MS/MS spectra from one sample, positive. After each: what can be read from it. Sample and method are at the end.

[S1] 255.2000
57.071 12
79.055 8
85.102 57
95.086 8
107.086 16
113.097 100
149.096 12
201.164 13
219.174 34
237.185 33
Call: No formula scored well. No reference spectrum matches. RT 4022 s.

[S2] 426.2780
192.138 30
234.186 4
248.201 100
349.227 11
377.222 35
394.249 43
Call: Losses from the precursor: CH4O to 394.249. Assigned ions: 394.249 C24H32N3O2+, 377.222 C24H29N2O2+, 349.227 C23H29N2O+, 248.201 C16H26NO+, 192.138 C12H18NO+. Likely formula C25H35N3O3 ([M+H]+, ion C25H36N3O3+). Estimated probability 0.89. RT 4023 s.

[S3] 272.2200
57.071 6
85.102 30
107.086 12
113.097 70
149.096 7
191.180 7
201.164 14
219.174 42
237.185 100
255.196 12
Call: Fragments with one fitting formula: 57.071 C4H9+. No formula scored well. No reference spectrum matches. RT 4024 s.

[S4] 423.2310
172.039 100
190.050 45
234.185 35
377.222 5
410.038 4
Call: Assigned ions: 234.185 C15H24NO+, 190.050 C10H8NO3+, 172.039 C10H6NO2+. Tentative composition C25H31N2O4+. Estimated probability 0.75. RT 4024 s.

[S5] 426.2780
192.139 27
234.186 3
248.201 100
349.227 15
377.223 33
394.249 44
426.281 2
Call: Losses from the precursor: CH4O to 394.249. Fragments: 394.249 C24H32N3O2+, 377.223 C24H29N2O2+, 349.227 C23H29N2O+, 248.201 C16H26NO+, 192.139 C12H18NO+. Likely formula C25H35N3O3 ([M+H]+, ion C25H36N3O3+). Estimated probability 0.89. RT 4025 s.

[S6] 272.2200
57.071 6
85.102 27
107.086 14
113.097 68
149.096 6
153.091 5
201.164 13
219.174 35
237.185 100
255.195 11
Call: Fragments with one fitting formula: 57.071 C4H9+. No formula scored well. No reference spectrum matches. RT 4025 s.

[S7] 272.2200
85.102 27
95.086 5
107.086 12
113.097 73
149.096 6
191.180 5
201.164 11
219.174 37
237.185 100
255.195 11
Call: No formula scored well. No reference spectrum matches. RT 4026 s.

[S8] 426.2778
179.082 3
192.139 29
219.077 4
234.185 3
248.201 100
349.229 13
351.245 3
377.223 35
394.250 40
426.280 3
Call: Losses from the precursor: CH4O to 394.250. Peaks explained: 394.250 C24H32N3O2+, 377.223 C24H29N2O2+, 248.201 C16H26NO+, 192.139 C12H18NO+. Likely formula C25H35N3O3 ([M+H]+, ion C25H36N3O3+). Estimated probability 0.88. RT 4027 s.

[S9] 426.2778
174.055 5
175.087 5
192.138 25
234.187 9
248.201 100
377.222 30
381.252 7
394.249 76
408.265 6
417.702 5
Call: Losses from the precursor: CH4O to 394.249. Peaks explained: 408.265 C25H34N3O2+, 394.249 C24H32N3O2+, 377.222 C24H29N2O2+, 248.201 C16H26NO+, 234.187 C15H24NO+, 192.138 C12H18NO+. Likely formula C25H35N3O3 ([M+H]+, ion C25H36N3O3+). Estimated probability 0.86. RT 4028 s.

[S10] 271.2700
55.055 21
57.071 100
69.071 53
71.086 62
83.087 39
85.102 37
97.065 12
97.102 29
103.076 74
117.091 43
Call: Fragments with one fitting formula: 71.086 C5H11+, 69.071 C5H9+, 57.071 C4H9+. No formula scored well. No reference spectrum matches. RT 4029 s.

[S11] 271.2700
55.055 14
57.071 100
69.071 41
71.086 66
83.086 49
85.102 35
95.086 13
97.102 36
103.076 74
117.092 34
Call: Fragments with one fitting formula: 71.086 C5H11+, 69.071 C5H9+, 57.071 C4H9+. No formula scored well. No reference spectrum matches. RT 4031 s.

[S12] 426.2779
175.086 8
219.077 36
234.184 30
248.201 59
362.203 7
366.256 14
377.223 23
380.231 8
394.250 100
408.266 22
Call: Losses from the precursor: H2O to 408.266, CH4O to 394.250, C2H4O2 to 366.256. Fragments: 394.250 C24H32N3O2+, 248.201 C16H26NO+. Tentative composition C25H36N3O3+. Estimated probability 0.64. RT 4032 s.

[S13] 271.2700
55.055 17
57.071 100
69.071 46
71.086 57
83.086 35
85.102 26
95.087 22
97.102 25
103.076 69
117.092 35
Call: Fragments with one fitting formula: 71.086 C5H11+, 69.071 C5H9+, 57.071 C4H9+. No formula scored well. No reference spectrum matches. RT 4034 s.

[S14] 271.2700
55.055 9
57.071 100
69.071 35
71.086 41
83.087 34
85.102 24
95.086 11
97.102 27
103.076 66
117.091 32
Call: Fragments with one fitting formula: 71.086 C5H11+, 69.071 C5H9+, 57.071 C4H9+. No formula scored well. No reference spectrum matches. RT 4037 s.

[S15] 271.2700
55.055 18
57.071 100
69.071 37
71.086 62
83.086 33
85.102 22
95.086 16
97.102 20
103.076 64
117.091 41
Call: Fragments with one fitting formula: 71.086 C5H11+, 69.071 C5H9+, 57.071 C4H9+. No formula scored well. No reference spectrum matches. RT 4039 s.

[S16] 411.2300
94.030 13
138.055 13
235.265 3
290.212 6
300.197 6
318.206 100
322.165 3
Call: Tentative formulas, best first: C24H31N2O4+ 0.69. The first would be C24H30N2O4 as [M+H]+. Assuming C24H31N2O4+: main product ions: 318.206 C19H28NO3+, 300.197 C19H26NO2+, 290.212 C18H28NO2+, 138.055 C7H8NO2+, 94.030 C5H4NO+. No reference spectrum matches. RT 4039 s.

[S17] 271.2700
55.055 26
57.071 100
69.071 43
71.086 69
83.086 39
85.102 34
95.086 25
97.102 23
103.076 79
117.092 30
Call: Fragments with one fitting formula: 71.086 C5H11+, 69.071 C5H9+, 57.071 C4H9+. No formula scored well. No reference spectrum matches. RT 4040 s.

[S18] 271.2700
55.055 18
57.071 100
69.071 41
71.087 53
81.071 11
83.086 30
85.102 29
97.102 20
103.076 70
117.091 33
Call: Fragments with one fitting formula: 71.087 C5H11+, 69.071 C5H9+, 57.071 C4H9+. No formula scored well. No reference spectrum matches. RT 4042 s.

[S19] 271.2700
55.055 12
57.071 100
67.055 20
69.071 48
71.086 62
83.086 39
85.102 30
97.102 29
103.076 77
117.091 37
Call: Fragments with one fitting formula: 71.086 C5H11+, 69.071 C5H9+, 57.071 C4H9+. No formula scored well. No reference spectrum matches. RT 4043 s.

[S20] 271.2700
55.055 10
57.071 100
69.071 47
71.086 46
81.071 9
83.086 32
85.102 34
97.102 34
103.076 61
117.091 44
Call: Fragments with one fitting formula: 71.086 C5H11+, 69.071 C5H9+, 57.071 C4H9+. No formula scored well. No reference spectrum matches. RT 4045 s.

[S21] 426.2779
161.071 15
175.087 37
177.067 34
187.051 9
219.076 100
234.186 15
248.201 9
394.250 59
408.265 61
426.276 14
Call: Losses from the precursor: H2O to 408.265, CH4O to 394.250. Likely formula C25H35N3O3 ([M+H]+, ion C25H36N3O3+). This scan alone may not settle the call. Estimated probability 0.81. RT 4045 s.

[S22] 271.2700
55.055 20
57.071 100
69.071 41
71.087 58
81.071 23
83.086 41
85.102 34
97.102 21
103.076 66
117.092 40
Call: Fragments with one fitting formula: 71.087 C5H11+, 69.071 C5H9+, 57.071 C4H9+. No formula scored well. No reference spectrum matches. RT 4046 s.

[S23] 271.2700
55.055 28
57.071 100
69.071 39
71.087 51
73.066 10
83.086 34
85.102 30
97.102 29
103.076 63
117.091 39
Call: Fragments with one fitting formula: 71.087 C5H11+, 69.071 C5H9+, 57.071 C4H9+. No formula scored well. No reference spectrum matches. RT 4048 s.

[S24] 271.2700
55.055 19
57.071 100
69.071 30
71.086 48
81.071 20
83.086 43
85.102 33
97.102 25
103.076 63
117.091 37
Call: Fragments with one fitting formula: 71.086 C5H11+, 69.071 C5H9+, 57.071 C4H9+. No formula scored well. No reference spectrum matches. RT 4049 s.

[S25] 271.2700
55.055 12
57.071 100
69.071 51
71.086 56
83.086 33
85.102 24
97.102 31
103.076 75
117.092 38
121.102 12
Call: Fragments with one fitting formula: 71.086 C5H11+, 69.071 C5H9+, 57.071 C4H9+. No formula scored well. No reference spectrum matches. RT 4051 s.

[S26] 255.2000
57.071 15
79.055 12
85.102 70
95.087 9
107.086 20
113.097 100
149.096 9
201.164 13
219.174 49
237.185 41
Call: No formula scored well. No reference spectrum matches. RT 4052 s.

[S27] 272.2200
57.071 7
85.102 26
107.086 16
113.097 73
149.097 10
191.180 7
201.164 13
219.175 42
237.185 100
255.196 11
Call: No formula scored well. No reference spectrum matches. RT 4054 s.

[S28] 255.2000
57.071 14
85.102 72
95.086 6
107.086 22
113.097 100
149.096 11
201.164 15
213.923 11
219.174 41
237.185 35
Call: No formula scored well. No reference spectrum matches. RT 4054 s.

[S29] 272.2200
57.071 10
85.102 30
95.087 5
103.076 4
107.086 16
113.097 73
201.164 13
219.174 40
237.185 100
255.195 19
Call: No formula scored well. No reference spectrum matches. RT 4056 s.

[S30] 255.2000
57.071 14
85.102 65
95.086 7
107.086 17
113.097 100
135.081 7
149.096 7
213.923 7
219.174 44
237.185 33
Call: No formula scored well. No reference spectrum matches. RT 4056 s.

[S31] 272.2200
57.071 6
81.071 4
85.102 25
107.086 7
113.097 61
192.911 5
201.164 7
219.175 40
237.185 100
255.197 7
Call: Fragments with one fitting formula: 57.071 C4H9+. No formula scored well. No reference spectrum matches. RT 4057 s.

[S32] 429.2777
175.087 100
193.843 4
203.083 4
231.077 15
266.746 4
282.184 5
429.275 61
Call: Tentative formulas, best first: C25H37N2O4+ 0.35. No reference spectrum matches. RT 4057 s.

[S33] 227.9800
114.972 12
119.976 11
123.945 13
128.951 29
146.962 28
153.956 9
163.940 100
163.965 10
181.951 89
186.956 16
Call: Reads as inorganic or metal-containing ion. Estimated probability 0.80. RT 4061 s.

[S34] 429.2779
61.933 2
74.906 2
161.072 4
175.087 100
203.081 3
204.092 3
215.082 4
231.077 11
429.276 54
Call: Tentative formulas, best first: C25H37N2O4+ 0.40. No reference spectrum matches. RT 4061 s.

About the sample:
Source: Streptomyces coelicolor
Mass spectrometer: Diones UltiMate 3000
Preparation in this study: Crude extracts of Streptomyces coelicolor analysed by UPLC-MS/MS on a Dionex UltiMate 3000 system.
Project: Streptomyces data August 2019
MassIVE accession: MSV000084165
